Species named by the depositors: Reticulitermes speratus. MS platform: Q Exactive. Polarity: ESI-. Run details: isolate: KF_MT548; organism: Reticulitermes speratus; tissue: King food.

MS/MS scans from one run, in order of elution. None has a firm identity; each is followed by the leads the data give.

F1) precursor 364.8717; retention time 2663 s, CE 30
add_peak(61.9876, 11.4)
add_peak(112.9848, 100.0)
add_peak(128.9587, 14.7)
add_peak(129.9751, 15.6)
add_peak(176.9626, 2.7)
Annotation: Likely inorganic or metal-containing ion. (p = 0.80)

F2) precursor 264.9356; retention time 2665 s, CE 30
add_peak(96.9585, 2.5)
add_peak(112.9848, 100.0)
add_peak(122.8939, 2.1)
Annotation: Likely inorganic or metal-containing ion. (p = 0.65)

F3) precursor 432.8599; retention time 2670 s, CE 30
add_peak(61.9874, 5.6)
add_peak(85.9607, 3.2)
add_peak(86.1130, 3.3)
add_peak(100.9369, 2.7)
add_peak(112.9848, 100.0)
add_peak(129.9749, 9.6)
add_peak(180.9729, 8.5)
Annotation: Likely inorganic or metal-containing ion. (p = 0.80)

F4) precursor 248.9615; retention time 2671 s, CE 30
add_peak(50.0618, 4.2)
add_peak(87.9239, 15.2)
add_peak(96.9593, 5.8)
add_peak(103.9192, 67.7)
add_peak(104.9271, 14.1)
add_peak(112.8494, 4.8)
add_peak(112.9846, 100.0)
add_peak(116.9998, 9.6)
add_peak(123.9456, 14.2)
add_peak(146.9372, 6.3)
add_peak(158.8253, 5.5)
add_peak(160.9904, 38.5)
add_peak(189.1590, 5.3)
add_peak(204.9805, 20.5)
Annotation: Likely inorganic or metal-containing ion. (p = 0.80)

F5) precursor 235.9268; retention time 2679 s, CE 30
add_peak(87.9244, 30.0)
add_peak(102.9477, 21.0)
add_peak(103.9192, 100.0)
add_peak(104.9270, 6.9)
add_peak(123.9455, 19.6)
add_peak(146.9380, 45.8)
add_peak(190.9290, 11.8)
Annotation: Likely inorganic or metal-containing ion. (p = 0.80)

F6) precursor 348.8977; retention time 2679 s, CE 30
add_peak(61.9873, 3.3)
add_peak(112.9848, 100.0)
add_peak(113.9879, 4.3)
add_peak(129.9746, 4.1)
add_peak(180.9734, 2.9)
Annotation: Likely inorganic or metal-containing ion. (p = 0.80)

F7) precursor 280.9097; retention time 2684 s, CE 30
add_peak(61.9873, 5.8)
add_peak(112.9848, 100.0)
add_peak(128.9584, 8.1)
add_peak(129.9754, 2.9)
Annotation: Likely inorganic or metal-containing ion. (p = 0.80)

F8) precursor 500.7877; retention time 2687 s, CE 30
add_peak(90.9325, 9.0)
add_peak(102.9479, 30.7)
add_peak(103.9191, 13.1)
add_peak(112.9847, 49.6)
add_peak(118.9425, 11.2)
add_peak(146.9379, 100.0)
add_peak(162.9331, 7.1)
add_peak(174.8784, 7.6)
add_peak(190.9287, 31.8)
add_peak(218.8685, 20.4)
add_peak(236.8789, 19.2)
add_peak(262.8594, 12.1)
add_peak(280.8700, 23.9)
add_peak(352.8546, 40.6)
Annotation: Likely inorganic or metal-containing ion. (p = 0.80)

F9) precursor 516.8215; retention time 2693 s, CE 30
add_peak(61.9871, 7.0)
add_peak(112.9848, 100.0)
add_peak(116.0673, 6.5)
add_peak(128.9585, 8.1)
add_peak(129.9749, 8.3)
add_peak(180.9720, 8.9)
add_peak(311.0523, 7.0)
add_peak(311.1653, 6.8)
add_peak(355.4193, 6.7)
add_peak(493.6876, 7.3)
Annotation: Likely inorganic or metal-containing ion. (p = 0.80)

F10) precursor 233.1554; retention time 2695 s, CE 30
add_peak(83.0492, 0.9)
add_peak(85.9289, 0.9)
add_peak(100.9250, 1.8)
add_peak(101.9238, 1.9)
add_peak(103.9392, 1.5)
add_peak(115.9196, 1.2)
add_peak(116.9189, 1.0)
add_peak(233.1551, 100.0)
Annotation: Likely inorganic or metal-containing ion. A better scan would help confirm this. (p = 0.73)

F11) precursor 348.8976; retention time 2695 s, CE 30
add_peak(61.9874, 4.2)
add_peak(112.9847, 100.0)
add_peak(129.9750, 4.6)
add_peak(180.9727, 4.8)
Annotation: Likely inorganic or metal-containing ion. (p = 0.80)

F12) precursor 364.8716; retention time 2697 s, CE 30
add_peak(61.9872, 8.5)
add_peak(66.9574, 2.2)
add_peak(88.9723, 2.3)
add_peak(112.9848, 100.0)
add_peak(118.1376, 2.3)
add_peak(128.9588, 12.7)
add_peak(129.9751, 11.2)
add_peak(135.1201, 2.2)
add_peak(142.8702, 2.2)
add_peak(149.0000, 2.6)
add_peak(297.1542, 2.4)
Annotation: Likely inorganic or metal-containing ion. (p = 0.80)

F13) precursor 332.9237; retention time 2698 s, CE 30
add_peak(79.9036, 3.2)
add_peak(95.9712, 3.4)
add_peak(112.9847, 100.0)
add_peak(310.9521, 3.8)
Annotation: Likely inorganic or metal-containing ion. (p = 0.65)

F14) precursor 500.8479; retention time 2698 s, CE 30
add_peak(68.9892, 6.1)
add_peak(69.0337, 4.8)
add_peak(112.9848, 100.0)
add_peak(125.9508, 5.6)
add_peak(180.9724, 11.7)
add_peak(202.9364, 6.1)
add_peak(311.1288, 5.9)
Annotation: Likely inorganic or metal-containing ion. (p = 0.65)

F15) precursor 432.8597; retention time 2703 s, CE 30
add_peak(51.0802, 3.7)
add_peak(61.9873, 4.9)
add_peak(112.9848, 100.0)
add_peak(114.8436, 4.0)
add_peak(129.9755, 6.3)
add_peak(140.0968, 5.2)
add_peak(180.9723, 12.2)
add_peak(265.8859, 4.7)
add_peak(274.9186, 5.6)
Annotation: Likely inorganic or metal-containing ion. (p = 0.80)

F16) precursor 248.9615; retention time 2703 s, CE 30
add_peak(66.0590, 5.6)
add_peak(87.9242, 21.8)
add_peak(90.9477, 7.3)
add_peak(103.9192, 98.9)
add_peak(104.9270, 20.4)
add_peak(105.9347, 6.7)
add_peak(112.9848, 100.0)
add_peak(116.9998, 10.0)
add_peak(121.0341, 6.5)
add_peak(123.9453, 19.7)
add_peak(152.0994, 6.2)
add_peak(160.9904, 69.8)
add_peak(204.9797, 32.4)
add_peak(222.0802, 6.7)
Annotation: Likely inorganic or metal-containing ion. (p = 0.80)

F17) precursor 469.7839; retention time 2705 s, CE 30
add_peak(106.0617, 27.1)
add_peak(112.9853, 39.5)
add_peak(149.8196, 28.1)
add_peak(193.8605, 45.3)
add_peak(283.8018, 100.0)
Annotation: Likely inorganic or metal-containing ion. (p = 0.65)

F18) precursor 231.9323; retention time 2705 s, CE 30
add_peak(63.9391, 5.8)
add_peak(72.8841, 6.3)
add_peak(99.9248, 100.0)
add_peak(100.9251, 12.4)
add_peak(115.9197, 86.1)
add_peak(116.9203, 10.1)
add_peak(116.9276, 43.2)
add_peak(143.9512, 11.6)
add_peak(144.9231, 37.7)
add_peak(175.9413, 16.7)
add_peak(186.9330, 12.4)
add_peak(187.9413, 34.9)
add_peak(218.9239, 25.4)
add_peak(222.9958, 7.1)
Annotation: Likely inorganic or metal-containing ion. (p = 0.80)

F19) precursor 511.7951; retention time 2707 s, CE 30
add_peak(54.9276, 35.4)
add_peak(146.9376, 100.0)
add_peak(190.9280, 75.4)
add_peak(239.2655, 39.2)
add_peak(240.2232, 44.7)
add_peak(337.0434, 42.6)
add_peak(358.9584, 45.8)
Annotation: Likely inorganic or metal-containing ion. (p = 0.65)

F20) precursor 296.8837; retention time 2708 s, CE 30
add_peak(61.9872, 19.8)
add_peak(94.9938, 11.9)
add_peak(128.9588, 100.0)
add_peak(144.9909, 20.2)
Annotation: Likely inorganic or metal-containing ion. (p = 0.80)

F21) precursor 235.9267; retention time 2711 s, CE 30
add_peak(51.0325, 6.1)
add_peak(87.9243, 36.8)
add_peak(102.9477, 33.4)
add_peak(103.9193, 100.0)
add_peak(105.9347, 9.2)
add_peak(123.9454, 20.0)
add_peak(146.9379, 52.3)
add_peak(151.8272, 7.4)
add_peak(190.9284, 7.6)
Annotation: Likely inorganic or metal-containing ion. (p = 0.80)

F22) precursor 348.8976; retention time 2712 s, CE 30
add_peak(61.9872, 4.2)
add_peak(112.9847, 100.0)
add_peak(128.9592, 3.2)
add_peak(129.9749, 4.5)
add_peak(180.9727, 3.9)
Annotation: Probably not a sample metabolite as such: salt cluster ion, C5H3O8F3NaK2-. (p = 0.91)

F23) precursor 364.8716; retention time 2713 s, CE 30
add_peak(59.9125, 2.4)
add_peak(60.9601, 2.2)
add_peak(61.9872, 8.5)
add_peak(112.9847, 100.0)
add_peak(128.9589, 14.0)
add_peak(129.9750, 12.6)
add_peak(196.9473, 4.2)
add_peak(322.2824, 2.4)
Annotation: Likely inorganic or metal-containing ion. (p = 0.80)

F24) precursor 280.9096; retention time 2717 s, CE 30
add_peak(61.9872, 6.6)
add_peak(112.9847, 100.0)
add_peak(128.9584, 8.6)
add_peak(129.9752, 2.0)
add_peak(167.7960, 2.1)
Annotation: Likely inorganic or metal-containing ion. (p = 0.80)

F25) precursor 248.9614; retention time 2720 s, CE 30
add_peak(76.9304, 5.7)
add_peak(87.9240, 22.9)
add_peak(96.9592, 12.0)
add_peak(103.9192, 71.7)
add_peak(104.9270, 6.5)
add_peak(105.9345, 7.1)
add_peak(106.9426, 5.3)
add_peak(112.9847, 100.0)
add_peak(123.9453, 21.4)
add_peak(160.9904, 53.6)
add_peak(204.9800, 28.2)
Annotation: Likely inorganic or metal-containing ion. (p = 0.80)

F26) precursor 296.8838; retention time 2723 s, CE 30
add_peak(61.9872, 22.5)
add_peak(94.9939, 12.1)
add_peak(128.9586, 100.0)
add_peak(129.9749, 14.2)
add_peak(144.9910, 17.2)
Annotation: Likely inorganic or metal-containing ion. (p = 0.80)

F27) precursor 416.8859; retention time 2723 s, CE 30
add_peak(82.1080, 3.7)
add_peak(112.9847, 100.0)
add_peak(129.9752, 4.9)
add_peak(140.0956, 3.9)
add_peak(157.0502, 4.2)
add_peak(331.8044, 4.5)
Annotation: Likely inorganic or metal-containing ion. (p = 0.65)

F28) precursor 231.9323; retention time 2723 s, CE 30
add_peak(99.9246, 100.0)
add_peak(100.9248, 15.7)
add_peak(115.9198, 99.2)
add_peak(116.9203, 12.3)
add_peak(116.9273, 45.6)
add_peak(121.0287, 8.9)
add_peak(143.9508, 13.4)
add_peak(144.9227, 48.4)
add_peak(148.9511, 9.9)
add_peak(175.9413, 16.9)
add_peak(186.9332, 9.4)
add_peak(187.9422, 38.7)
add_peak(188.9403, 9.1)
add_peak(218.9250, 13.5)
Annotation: Likely inorganic or metal-containing ion. (p = 0.80)

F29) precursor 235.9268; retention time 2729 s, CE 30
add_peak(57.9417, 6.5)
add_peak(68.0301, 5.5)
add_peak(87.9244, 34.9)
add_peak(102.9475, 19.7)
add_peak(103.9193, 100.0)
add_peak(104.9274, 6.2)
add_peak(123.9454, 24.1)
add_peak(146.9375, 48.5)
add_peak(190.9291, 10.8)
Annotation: Likely inorganic or metal-containing ion. (p = 0.80)
